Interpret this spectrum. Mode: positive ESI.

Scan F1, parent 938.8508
{"mz": [565.7189,589.7332,605.4608,622.7727,623.5830,625.6505,626.6371,627.6282,628.6348,632.6475,634.5336,636.6385,637.6437,652.9300,653.5699,654.6146,655.6262,656.7162,681.1760,682.7096,878.7682,880.2449,902.9937,904.0029,906.8397,920.1367,920.9242,921.8553], "i": [5,6,8,10,14,13,8,11,12,6,6,10,9,8,17,48,15,12,5,11,15,7,10,5,5,6,58,100], "ion": ["","","","","","C41H85O3+","","C40H83O4+","","","","","","","","","C41H83O5+","","","C44H92NO3+","","","","","","","","C61H111NO4+•"]}
-> Ion formula probably C61H112NO5+. RT 4320 s.

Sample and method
Species: Mus musculus
Acquired on: LTQ Orbitrap Velos
Study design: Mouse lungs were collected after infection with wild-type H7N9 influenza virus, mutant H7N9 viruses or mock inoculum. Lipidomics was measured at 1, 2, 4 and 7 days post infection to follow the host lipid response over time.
This injection: time: 2 days; material: lung; method: lipidomics LC-MS/MS positive mode, LTQ Orbitrap Velos
Data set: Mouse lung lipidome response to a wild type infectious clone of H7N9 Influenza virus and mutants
Keywords: omics, lipidomics, H7N9
MassIVE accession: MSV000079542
